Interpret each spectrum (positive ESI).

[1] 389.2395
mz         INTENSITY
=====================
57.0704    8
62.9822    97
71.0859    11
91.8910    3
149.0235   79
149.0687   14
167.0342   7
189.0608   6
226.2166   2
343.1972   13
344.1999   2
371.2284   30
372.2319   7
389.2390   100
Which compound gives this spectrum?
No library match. Formula: undetermined. Precursor loses H2O to 371.2284, C2H6O to 343.1972. Small ions: 71.0859 C5H11+, 57.0704 C4H9+. Eluted at 4.0 min.

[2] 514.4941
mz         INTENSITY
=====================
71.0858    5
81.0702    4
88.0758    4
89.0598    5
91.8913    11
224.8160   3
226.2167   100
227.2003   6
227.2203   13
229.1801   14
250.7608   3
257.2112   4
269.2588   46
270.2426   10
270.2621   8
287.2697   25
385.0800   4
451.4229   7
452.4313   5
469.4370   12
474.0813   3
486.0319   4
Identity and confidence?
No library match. Tentative formulas, best first: C30H64N3O3+ (69% of fragment height). Precursor loses C2H7N to 469.4370. Small ions: 89.0598 C4H9O2+, 71.0858 C5H11+. Eluted at 7.0 min.

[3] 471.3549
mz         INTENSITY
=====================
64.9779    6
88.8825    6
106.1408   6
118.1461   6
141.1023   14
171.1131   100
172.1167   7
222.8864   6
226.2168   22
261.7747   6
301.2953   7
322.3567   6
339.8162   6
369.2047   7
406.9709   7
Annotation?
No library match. Formula: undetermined. Small ions: 171.1131 C8H15N2O2+, 141.1023 C7H13N2O+. Eluted at 3.6 min.

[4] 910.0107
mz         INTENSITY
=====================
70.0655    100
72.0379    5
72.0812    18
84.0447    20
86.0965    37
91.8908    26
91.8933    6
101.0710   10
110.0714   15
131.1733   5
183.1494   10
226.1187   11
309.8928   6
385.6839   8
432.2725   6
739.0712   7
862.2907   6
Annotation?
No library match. Formula: undetermined. Small ions: 110.0714 C5H8N3+, 101.0710 C4H9N2O+, 86.0965 C5H12N+, 84.0447 C4H6NO+, 72.0812 C4H10N+, 70.0655 C4H8N+. Often a marker: 110.0714 (histidine immonium), 86.0965 (leucine or isoleucine immonium), 84.0447 (glutamate or glutamine fragment); isomers are possible. Eluted at 4.0 min.

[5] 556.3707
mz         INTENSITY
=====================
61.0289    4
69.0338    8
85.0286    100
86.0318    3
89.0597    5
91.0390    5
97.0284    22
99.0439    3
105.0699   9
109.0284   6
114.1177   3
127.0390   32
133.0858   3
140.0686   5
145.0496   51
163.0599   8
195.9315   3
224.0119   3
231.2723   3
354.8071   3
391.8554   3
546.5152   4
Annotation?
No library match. Formula: undetermined. Small ions: 145.0496 C6H9O4+, 127.0390 C6H7O3+, 109.0284 C6H5O2+, 105.0699 C8H9+, 97.0284 C5H5O2+, 89.0597 C4H9O2+, 85.0286 C4H5O2+, 69.0338 C4H5O+. Eluted at 4.6 min.

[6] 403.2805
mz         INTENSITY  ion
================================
226.2168   100        C14H28NO+
227.2202   15
270.2430   81         C16H32NO2+
271.2465   15
284.2223   6          C16H30NO3+
Which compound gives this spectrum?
Best ion formula, uncertain: C20H39N2O6+. Eluted at 3.9 min.
Possible structures for C20H38N2O6 [M+H]+ (probability): CCCCCCCCCCCC(=O)N(CCO)CCN(CC(=O)O)CC(=O)O 0.28 | CCCCCCCCCCCC(=O)NCCN(CCOCC(=O)O)CC(=O)O 0.10 | not listed 0.62

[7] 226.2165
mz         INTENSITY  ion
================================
55.0548    5          C4H7+
67.0546    5          C5H7+
69.0702    5          C5H9+
81.0701    9          C6H9+
83.0857    9          C6H11+
85.0650    2          C5H9O+
90.9767    15
93.0700    4          C7H9+
95.0856    20         C7H11+
97.0649    2          C6H9O+
97.1013    7          C7H13+
100.1122   3          C6H14N+
109.1013   14         C8H13+
111.0805   3          C7H11O+
119.0857   5          C9H11+
121.1013   3          C9H13+
133.1013   6
137.0963   3
147.1168   3
175.1484   15
193.1590   5
226.2168   100        precursor
What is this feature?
Best ion formula, uncertain: C14H28NO+. The call may need more than this one scan. Eluted at 4.0 min.

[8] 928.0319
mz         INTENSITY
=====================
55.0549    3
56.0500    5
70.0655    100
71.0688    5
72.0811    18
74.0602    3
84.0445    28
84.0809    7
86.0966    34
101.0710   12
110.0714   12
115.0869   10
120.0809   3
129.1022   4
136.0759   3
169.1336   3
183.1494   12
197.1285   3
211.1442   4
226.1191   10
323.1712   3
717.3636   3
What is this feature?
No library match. Formula: undetermined. Small ions: 115.0869 C5H11N2O+, 110.0714 C5H8N3+, 101.0710 C4H9N2O+, 86.0966 C5H12N+, 84.0809 C5H10N+, 84.0445 C4H6NO+, 72.0811 C4H10N+, 70.0655 C4H8N+. Often a marker: 86.0966 (leucine or isoleucine immonium), 84.0445 (glutamate or glutamine fragment), 70.0655 (proline immonium); isomers are possible. Eluted at 4.1 min.

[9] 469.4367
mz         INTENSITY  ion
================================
88.0758    9          C4H10NO+
89.0598    3
226.2167   100        C14H28NO+
227.2008   3
227.2199   14
269.2589   35         C16H33N2O+
270.2430   15         C16H32NO2+
270.2624   5
271.2458   2
287.2695   21         C16H35N2O2+
288.2734   4
451.4244   5
452.4300   2
469.4377   2          precursor
What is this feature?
[M+H]+ of C28H56N2O3; probably N-[2-[dodecanoyl(2-hydroxyethyl)amino]ethyl]dodecanamide, CCCCCCCCCCCC(=O)NCCN(CCO)C(=O)CCCCCCCCCCC or a near isomer. Likely class: Fatty Acyls. Eluted at 6.9 min.
Possible structures for C28H56N2O3 [M+H]+ (probability): N-[2-[dodecanoyl(2-hydroxyethyl)amino]ethyl]dodecanamide, CCCCCCCCCCCC(=O)NCCN(CCO)C(=O)CCCCCCCCCCC 0.72 | not listed 0.28

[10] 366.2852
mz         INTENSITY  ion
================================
54.0596    3
60.9523    3
61.0289    7          C2H5O2+
69.0338    9          C4H5O+
73.0286    5          C3H5O2+
82.9112    3
85.0285    100        C4H5O2+
89.0598    7          C4H9O2+
90.0738    4
90.9767    5
91.0391    4          C3H7O3+
97.0285    27         C5H5O2+
109.0285   6          C6H5O2+
127.0390   32         C6H7O3+
145.0496   35         C6H9O4+
151.0968   5          C6H15O4+
268.0704   4
302.1207   4
What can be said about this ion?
[M+NH4]+ of C18H36O6; probably Lauryl glucoside, CCCCCCCCCCCCOC1OC(CO)C(O)C(O)C1O or a near isomer. Likely class: Fatty Acyls. Eluted at 4.6 min.
Possible structures for C18H36O6 [M+NH4]+ (probability): Lauryl glucoside, CCCCCCCCCCCCOC1OC(CO)C(O)C(O)C1O 0.73 | not listed 0.27

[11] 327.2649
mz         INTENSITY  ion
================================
127.0867   5          C6H11N2O+
128.0706   8          C6H10NO2+
145.0972   4          C6H13N2O2+
226.2167   100        C14H28NO+
227.2201   16
299.2694   5          C17H35N2O2+ loss of CO
327.2646   16         precursor
What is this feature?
Ion C18H35N2O3+, likely [M+H]+ of C18H34N2O3; structure open. Eluted at 4.8 min.

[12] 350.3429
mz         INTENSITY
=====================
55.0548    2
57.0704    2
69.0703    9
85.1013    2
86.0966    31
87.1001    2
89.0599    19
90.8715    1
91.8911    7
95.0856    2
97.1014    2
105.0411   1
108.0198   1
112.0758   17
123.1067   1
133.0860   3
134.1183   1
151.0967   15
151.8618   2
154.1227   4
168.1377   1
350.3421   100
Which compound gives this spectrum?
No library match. Formula: undetermined. Small ions: 154.1227 C9H16NO+, 133.0860 C6H13O3+, 112.0758 C6H10NO+, 97.1014 C7H13+, 95.0856 C7H11+, 89.0599 C4H9O2+, 86.0966 C5H12N+, 85.1013 C6H13+, 69.0703 C5H9+, 57.0704 C4H9+. Often a marker: 89.0599 (polyethylene glycol unit), 86.0966 (leucine or isoleucine immonium); isomers are possible. Eluted at 7.5 min.

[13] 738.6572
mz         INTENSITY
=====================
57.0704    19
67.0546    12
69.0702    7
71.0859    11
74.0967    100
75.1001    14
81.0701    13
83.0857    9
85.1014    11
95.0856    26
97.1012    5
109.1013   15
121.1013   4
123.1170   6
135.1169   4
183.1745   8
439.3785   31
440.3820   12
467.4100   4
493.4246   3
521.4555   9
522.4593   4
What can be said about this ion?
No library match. Formula: undetermined. Small ions: 123.1170 C9H15+, 109.1013 C8H13+, 95.0856 C7H11+, 85.1014 C6H13+, 83.0857 C6H11+, 81.0701 C6H9+, 74.0967 C4H12N+, 71.0859 C5H11+, 69.0702 C5H9+, 67.0546 C5H7+. Eluted at 7.8 min.

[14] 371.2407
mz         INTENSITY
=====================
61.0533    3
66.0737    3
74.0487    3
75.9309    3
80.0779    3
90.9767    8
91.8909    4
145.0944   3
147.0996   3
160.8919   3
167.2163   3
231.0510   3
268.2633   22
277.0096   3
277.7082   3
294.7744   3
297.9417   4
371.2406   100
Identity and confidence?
Ion formula C18H36NaO6+; adduct and structure open. This ion alone may not settle the call. Eluted at 4.6 min.

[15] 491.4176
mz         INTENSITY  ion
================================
57.0703    6          C4H9+
59.0496    31         C3H7O+
63.0373    4
63.8917    4
149.9178   4
163.1989   5
198.2048   4
355.3520   5
363.1726   8
491.4185   100        precursor
Annotation?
Tentatively N-[2-[dodecanoyl(2-hydroxyethyl)amino]ethyl]dodecanamide, CCCCCCCCCCCC(=O)NCCN(CCO)C(=O)CCCCCCCCCCC or a related isomer (C28H56N2O3, [M+Na]+). Likely class: Fatty Acyls. This ion alone may not settle the call. Eluted at 6.9 min.

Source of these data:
Organism or sample type: Homo sapiens
Instrument: Q Exactive
Material: human milk
